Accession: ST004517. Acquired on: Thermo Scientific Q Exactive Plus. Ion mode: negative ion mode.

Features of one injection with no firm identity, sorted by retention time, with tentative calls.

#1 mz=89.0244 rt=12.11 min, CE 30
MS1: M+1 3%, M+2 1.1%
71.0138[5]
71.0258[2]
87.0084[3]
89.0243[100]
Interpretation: Likely formula C3H6O3 ([M-H]-, ion C3H5O3-). (p = 0.88).
Possible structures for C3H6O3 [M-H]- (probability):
  1,1-dihydroxypropan-2-one, CC(=O)C(O)O 0.22
  prop-2-ene-1,1,2-triol, C=C(O)C(O)O 0.10
  1-hydroperoxyprop-2-en-1-ol, C=CC(O)OO 0.09
  Lactic acid, CC(O)C(=O)O 0.08
  Dihydroxyacetone, O=C(CO)CO 0.07
  not listed 0.44

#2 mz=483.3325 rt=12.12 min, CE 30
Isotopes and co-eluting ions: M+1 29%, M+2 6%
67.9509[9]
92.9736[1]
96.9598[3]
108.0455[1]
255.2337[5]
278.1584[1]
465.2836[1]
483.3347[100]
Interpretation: Ion formula probably C27H47O7-. A better scan would help confirm this.

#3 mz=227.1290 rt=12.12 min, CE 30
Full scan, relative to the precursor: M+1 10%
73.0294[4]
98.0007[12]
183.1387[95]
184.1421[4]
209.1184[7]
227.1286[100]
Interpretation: Likely formula C12H20O4 ([M-H]-, ion C12H19O4-). (p = 0.97)

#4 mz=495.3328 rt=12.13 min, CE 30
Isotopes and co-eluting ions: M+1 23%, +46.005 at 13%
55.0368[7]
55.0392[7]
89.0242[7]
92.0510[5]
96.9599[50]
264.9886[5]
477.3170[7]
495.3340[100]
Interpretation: Ion formula probably C28H47O7-. A better scan would help confirm this.

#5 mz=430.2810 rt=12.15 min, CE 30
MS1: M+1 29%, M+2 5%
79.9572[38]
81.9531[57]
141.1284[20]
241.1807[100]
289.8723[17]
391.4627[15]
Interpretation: Ion formula probably C22H40NO7-. A better scan would help confirm this.

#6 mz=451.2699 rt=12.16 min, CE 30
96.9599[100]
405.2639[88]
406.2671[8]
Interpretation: Composition C25H39O7-; not identified further. The spectrum may be mixed.

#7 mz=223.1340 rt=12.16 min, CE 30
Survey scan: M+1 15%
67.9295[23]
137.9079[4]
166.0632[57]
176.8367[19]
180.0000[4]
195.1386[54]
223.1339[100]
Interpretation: Likely formula C13H20O3 ([M-H]-, ion C13H19O3-). (p = 0.85).
Possible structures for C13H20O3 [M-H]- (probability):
  CC(C)(C)C(c1c(O)c(=O)c1=O)C(C)(C)C 0.04
  4,6-ditert-butyl-3-hydroxypyran-2-one, CC(C)(C)c1cc(C(C)(C)C)c(O)c(=O)o1 0.03
  CCC(C)C1=C(O)C(=O)C(C)(CC)C(=O)C1 (in silico) 0.03
  not listed 0.90

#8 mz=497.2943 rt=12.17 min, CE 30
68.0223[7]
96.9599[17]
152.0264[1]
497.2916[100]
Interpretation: Ion formula probably C27H45O6S-. A better scan would help confirm this. (p = 0.72) The spectrum may be mixed.
Possible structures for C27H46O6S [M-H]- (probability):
  C=C(C)CCCC(COS(=O)(=O)O)C1CCC2C3CCC4C(O)C(O)CCC4(C)C3CCC12C 0.06
  CC(C)CCCC(CO)C1CCC2C3CC=C4C(O)C(OS(=O)(=O)O)CCC4(C)C3CCC12C 0.06
  CC(C)CCCC(COS(=O)(=O)O)C1CCC2C3CC=C4C(O)C(O)CCC4(C)C3CCC12C 0.05
  CC(C)C(CCC(C)C1CCC2C3C(O)CC4CC(=O)CCC4(C)C3CCC12C)OS(=O)(=O)O (in silico) 0.03
  not listed 0.80
